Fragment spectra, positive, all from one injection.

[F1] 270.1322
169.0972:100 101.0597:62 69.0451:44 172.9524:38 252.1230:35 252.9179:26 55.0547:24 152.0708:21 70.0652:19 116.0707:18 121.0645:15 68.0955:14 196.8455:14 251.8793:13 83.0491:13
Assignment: Ranked ion formulas (unconfirmed): C7H21N5O4P+ (53% of fragment height). If right, neutral C7H20N5O4P, [M+H]+. Assuming C7H21N5O4P+: assigned ions: 70.0652 C4H8N+, 69.0451 C3H5N2+, 55.0547 C4H7+. It comes off at 0.5 min.

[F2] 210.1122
210.1122:100[C11H16NO3+ (precursor)] 110.0600:69[C6H8NO+ loss of C5H8O2] 101.0597:44[C5H9O2+ loss of C6H7NO] 187.9164:23 55.0548:21[C4H7+ loss of C7H9NO3] 205.9269:17 150.0548:15[C8H8NO2+ loss of C3H8O] 83.0492:12[C5H7O+ loss of C6H9NO2] 164.1068:11[C10H14NO+ loss of CH2O2] 152.0707:11[C8H10NO2+ loss of C3H6O] 186.9653:10 192.1011:9[C11H14NO2+ loss of H2O] 192.0645:8 151.0385:7[C8H7O3+ loss of C3H9N] 87.0440:7[C4H7O2+ loss of C7H9NO] 111.0556:6 124.0756:6[C7H10NO+ loss of C4H6O2] 109.0760:6 193.1325:6 59.0496:6[C3H7O+ loss of C8H9NO2] 74.0603:5[C3H8NO+ loss of C8H8O2] 164.0693:5 84.9594:4 105.0693:4[C8H9+ loss of C3H7NO3] 182.8115:4 123.0915:4 105.8478:4 109.9754:4
Assignment: Likely formula C11H15NO3 ([M+H]+, ion C11H16NO3+). It comes off at 0.5 min.

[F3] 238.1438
238.1433:100[C13H20NO3+ (precursor)] 138.0912:44[C8H12NO+ loss of C5H8O2] 120.0806:23[C8H10N+ loss of C5H10O3] 101.0596:21[C5H9O2+ loss of C8H11NO] 55.0547:19[C4H7+ loss of C9H13NO3] 83.0492:9[C5H7O+ loss of C8H13NO2] 179.0703:6[C10H11O3+ loss of C3H9N] 192.0650:6 102.8557:5 193.8909:5 90.8654:5 51.9514:4
Assignment: Likely formula C13H19NO3 ([M+H]+, ion C13H20NO3+). It comes off at 0.5 min.
Chance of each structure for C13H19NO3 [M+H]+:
  7-Angelylretronecine, CC=C(C)C(=O)OC1CCN2CC=C(CO)C12 (0.38)
  CC=C(C)C(=O)OCC1=CCN2CCC(O)C12 (0.07)
  CC=C(C)C(=O)OCC1=CCN2CC(O)CC12 (0.06)
  CC=C(C)C(=O)OC1CC2C(CO)=CCN2C1 (0.05)
  not listed (0.44)

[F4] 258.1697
258.1700:100[C13H24NO4+ (precursor)] 140.0682:18 101.0596:13[C5H9O2+ loss of C8H15NO2] 174.1120:12[C8H16NO3+ loss of C5H8O] 84.0807:9[C5H10N+ loss of C8H14O4] 100.0754:8[C5H10NO+ loss of C8H14O3] 156.1028:8[C8H14NO2+ loss of C5H10O2] 57.0339:8[C3H5O+] 122.0712:7 131.8984:7 214.1448:6 240.1596:6[C13H22NO3+ loss of H2O] 55.0547:6[C4H7+] 126.0073:5 95.0260:5 57.0703:5[C4H9+] 70.0513:5 58.0653:5[C3H8N+]
Assignment: Likely formula C13H23NO4 ([M+H]+, ion C13H24NO4+). It comes off at 0.5 min.
Chance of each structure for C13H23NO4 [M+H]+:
  butyl 2-(1,4-dioxa-9-azaspiro[4.5]decan-9-yl)acetate, CCCCOC(=O)CN1CCCC2(C1)OCCO2 (0.10)
  1-O-tert-butyl 3-O-ethyl piperidine-1,3-dicarboxylate, CCOC(=O)C1CCCN(C(=O)OC(C)(C)C)C1 (0.05)
  2-oxopropyl 5-[[(2S)-2-methylbutanoyl]amino]pentanoate, CCC(C)C(=O)NCCCCC(=O)OCC(C)=O (0.03)
  not listed (0.82)

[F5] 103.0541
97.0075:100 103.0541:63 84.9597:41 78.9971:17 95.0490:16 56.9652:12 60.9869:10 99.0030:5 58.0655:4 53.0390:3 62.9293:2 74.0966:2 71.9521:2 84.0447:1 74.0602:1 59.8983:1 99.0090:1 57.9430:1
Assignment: Composition C8H7+; not identified further. Possibly formed in the source. Some main peaks are unassigned, so the spectrum may be mixed. It comes off at 0.5 min.

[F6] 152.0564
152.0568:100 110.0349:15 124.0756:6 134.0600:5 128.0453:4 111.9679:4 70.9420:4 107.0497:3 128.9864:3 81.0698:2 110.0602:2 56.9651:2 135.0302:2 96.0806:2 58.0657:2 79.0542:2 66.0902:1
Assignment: Composition C5H6N5O+; not identified further. It comes off at 0.5 min.

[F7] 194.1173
194.1172:100[C11H16NO2+ (precursor)] 135.0438:55[C8H7O2+ loss of C3H9N] 188.9244:28 58.0655:17[C3H8N+ loss of C8H8O2] 170.9138:13 84.9597:4 107.0490:2[C7H7O+ loss of C4H9NO] 136.0477:2 89.0596:2 142.0257:2 59.0731:1 138.0556:1 174.2243:1 150.0220:1 95.0302:1 104.0881:1 57.9131:1
Assignment: Tentatively (4-carboxyphenyl)methyl-trimethylazanium, C[N+](C)(C)Cc1ccc(C(=O)O)cc1 (C11H16NO2, [M]+). It comes off at 0.6 min.
Chance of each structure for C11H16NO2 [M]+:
  (4-carboxyphenyl)methyl-trimethylazanium, C[N+](C)(C)Cc1ccc(C(=O)O)cc1 (0.67)
  (3-carboxyphenyl)methyl-trimethylazanium, C[N+](C)(C)Cc1cccc(C(=O)O)c1 (0.03)
  not listed (0.30)

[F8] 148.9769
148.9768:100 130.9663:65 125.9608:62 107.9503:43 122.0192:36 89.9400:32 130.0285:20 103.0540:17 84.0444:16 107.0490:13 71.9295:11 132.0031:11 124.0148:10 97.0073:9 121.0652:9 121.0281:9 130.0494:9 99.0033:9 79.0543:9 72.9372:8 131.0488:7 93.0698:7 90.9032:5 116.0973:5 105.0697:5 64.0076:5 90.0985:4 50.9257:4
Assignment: Reads as inorganic or metal-containing ion. It comes off at 0.6 min.

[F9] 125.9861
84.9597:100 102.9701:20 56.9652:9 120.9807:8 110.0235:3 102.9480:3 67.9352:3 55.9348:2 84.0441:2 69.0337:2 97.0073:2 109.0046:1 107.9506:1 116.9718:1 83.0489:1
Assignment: Probably not a sample metabolite as such: calcium adduct ion, CaC3H4NO2+. It comes off at 0.6 min.

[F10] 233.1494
74.0602:100[C3H8NO+ loss of C7H13NO3] 132.1018:30[C6H14NO2+ loss of C4H7NO2] 86.0964:24[C5H12N+ loss of C5H9NO4] 187.1436:20[C9H19N2O2+ loss of CH2O2] 233.1497:12[C10H21N2O4+ (precursor)] 56.0497:7[C3H6N+ loss of C7H15NO4] 158.9281:5
Assignment: Likely formula C10H20N2O4 ([M+H]+, ion C10H21N2O4+). Class: Carboxylic acids and derivatives. It comes off at 0.6 min.
Chance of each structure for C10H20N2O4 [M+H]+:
  Threonylleucine, CC(C)CC(NC(=O)C(N)C(C)O)C(=O)O (0.30)
  Thr-Ile, CCC(C)C(NC(=O)C(N)C(C)O)C(=O)O (0.10)
  not listed (0.60)

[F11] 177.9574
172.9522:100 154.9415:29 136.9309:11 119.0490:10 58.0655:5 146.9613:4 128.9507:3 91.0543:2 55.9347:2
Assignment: Reads as inorganic or metal-containing ion. It comes off at 0.6 min.

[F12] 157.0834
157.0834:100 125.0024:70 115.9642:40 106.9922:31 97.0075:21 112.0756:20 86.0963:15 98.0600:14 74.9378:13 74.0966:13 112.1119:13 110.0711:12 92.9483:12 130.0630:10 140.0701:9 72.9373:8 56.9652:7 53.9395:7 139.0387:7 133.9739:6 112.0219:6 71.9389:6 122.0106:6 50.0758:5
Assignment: Fragments with one fitting formula: 112.0756 C6H10NO+, 110.0711 C5H8N3+, 98.0600 C5H8NO+. It comes off at 0.6 min.

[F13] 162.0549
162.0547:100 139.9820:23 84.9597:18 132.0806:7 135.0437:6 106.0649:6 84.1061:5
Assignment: Tentative composition C9H8NO2+. It comes off at 0.6 min.

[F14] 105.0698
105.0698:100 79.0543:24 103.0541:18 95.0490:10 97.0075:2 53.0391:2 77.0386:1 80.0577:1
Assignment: Composition C8H9+; not identified further. It comes off at 0.6 min.

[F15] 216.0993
157.0260:100[C8H6NaO2+ loss of C3H9N] 216.0998:22[C11H15NNaO2+ (precursor)] 198.1118:8 213.7595:6 130.0857:6[C6H12NO2+ loss of C5H3Na] 192.1757:6 112.9325:6 86.0963:6[C5H12N+ loss of C6H3NaO2] 116.0701:5[C5H10NO2+ loss of C6H5Na] 73.0125:5 90.9797:5[C3NaO2+ loss of C8H15N]
Assignment: Likely formula C11H15NO2 ([M+Na]+, ion C11H15NNaO2+). A better scan would help confirm this. It comes off at 0.6 min.

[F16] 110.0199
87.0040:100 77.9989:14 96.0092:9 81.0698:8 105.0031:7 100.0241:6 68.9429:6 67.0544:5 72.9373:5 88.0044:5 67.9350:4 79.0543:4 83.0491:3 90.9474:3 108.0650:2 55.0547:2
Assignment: Probably not a sample metabolite as such: magnesium adduct ion, MgC2H4N3O+. A better scan would help confirm this. It comes off at 0.7 min.

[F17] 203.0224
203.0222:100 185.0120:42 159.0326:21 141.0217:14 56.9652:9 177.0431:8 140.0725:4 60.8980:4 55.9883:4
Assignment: Probably not a sample metabolite as such: calcium adduct ion, CaC6H11O5+. It comes off at 0.7 min.

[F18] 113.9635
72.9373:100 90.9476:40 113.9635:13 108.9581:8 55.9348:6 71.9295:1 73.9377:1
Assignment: Reads as inorganic or metal-containing ion. It comes off at 0.7 min.

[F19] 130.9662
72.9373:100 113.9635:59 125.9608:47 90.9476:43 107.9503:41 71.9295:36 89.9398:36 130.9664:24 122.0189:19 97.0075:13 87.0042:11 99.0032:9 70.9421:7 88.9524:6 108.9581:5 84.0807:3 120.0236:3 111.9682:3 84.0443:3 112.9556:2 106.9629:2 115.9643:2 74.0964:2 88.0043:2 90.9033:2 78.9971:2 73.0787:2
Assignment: Probably not a sample metabolite as such: iron adduct ion, FeC2H5NO2+. It comes off at 0.7 min.

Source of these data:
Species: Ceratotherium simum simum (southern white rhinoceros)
Acquired on: Q Exactive
Study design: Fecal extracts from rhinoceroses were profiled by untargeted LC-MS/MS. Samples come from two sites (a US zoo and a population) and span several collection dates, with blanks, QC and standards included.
Sex: female
Method: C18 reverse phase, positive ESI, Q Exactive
Setting: zoo
Material: feces
Latitude and longitude as deposited: 32.88 N, 117.23 W
Health: healthy
Extract: methanol-water (1:1)
Title: SD Zoo - Rhino fecal samples 2019
Keywords: Rhino, fecal
